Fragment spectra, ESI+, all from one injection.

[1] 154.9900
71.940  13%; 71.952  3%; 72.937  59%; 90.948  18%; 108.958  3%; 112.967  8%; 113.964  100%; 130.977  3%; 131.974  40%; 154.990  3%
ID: Likely inorganic or metal-containing ion. It comes off at 455 s.

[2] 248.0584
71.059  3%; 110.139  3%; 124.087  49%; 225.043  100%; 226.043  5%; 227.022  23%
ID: Likely siloxane background ion. It comes off at 455 s.

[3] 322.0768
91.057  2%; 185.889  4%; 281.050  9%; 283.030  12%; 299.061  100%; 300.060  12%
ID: Likely siloxane background ion. It comes off at 455 s.

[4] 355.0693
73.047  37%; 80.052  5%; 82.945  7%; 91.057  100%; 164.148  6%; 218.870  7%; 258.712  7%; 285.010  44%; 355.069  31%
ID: Likely siloxane background ion. It comes off at 455 s.

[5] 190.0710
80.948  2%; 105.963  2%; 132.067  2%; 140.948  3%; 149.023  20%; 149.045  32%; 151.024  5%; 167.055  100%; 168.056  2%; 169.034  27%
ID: Likely siloxane background ion. It comes off at 456 s.

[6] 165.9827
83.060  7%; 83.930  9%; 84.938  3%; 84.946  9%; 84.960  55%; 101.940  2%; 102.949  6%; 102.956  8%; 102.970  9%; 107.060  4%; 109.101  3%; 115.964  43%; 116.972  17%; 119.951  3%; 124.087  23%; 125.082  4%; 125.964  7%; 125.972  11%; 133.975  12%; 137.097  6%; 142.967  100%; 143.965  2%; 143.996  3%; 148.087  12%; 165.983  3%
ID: Likely inorganic or metal-containing ion. It comes off at 459 s.

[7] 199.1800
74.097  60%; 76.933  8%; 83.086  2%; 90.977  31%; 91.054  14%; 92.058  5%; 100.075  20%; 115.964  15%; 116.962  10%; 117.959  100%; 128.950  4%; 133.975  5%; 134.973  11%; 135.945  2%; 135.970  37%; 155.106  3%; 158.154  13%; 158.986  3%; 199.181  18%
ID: C11H23N2O+; most likely C11H22N2O as [M+H]+. No structure assigned. Some main peaks are unassigned, so the spectrum may be mixed. It comes off at 460 s.

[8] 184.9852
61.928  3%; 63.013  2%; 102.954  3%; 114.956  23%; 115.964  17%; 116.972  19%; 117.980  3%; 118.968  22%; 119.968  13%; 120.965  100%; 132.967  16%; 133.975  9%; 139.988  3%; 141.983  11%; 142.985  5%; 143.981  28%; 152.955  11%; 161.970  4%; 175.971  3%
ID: Likely inorganic or metal-containing ion. It comes off at 461 s.

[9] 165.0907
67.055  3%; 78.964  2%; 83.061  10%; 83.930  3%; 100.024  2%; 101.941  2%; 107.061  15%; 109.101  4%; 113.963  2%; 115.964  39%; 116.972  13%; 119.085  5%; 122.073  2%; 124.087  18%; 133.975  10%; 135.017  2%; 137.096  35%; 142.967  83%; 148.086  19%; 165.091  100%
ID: C10H13O2+; most likely C10H12O2 as [M+H]+. No structure assigned. Some main peaks are unassigned, so the spectrum may be mixed. It comes off at 461 s.

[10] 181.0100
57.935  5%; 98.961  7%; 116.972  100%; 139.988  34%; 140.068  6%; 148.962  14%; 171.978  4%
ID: Likely inorganic or metal-containing ion. It comes off at 465 s.

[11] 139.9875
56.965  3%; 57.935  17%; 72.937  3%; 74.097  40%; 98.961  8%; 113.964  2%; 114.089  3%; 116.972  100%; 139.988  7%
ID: Likely inorganic or metal-containing ion. It comes off at 466 s.

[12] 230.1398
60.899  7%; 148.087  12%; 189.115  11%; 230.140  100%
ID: Ion formula probably C12H16N5+. This scan alone may not settle the call. It comes off at 469 s.

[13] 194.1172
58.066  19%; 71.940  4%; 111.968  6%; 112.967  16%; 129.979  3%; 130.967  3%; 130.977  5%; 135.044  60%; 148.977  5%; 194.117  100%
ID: C11H16NO2+; most likely C11H16NO2 as [M]+. No structure assigned. It comes off at 471 s.
Chance of each structure for C11H16NO2 [M]+: 0.53 (4-carboxyphenyl)methyl-trimethylazanium, C[N+](C)(C)Cc1ccc(C(=O)O)cc1 | 0.47 none of these
Fragment ions: 58.066 = C3H8N+ | 135.044 = C8H7O2+ | 194.117 = precursor

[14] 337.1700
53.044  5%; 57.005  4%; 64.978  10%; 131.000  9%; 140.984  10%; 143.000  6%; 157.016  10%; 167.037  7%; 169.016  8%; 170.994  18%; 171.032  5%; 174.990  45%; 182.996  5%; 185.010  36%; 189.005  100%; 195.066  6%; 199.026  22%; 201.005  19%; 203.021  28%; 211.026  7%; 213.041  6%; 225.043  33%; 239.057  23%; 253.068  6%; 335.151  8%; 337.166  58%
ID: Reads as nickel adduct ion (NiC15H35O2S+). It comes off at 474 s.

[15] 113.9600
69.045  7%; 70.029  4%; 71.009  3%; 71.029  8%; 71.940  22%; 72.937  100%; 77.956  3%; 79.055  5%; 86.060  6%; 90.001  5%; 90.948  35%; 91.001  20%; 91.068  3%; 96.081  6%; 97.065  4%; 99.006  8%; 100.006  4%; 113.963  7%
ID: Likely inorganic or metal-containing ion. This scan alone may not settle the call. It comes off at 474 s.

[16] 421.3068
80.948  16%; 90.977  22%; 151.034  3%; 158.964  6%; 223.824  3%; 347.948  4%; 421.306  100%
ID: Composition C27H42NaO2+; not identified further. This ion alone may not settle the call. It comes off at 475 s.

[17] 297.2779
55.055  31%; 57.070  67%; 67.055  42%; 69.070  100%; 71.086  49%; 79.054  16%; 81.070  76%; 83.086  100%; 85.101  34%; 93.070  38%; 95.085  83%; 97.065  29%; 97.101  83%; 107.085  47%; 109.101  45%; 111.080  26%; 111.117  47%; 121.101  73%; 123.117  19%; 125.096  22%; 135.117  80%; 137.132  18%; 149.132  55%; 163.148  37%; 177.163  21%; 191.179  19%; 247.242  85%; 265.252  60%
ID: Tentatively the lipid FA 18:1 methyl ester (C19H36O2, [M+H]+). It comes off at 478 s.
Fragment ions: 55.055 = C4H7+ | 57.070 = C4H9+ | 67.055 = C5H7+ | 69.070 = C5H9+ | 71.086 = C5H11+ | 79.054 = C6H7+ | 81.070 = C6H9+ | 83.086 = C6H11+ | 85.101 = C6H13+ | 93.070 = C7H9+ | 95.085 = C7H11+ | 97.065 = C6H9O+ | 97.101 = C7H13+ | 107.085 = C8H11+ | 109.101 = C8H13+ | 111.080 = C7H11O+ | 111.117 = C8H15+ | 121.101 = C9H13+ | 123.117 = C9H15+ | 125.096 = C8H13O+ | 135.117 = C10H15+ | 137.132 = C10H17+ | 149.132 = C11H17+ | 163.148 = C12H19+ | 247.242 = C18H31+ | 265.252 = C18H33O+

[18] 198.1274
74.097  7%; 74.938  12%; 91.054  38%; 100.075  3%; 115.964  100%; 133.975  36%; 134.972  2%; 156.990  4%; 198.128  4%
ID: Composition C14H16N+; not identified further. Some main peaks are unassigned, so the spectrum may be mixed. It comes off at 482 s.

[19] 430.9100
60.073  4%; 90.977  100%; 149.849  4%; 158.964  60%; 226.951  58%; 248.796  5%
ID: Likely inorganic or metal-containing ion. It comes off at 482 s.

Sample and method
Source: Rattus norvegicus
Instrument: Q Exactive
Preparation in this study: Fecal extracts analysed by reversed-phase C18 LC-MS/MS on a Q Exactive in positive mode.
Material: feces
Treatment: control diet
Title: ONR Primary - Rat - fecal
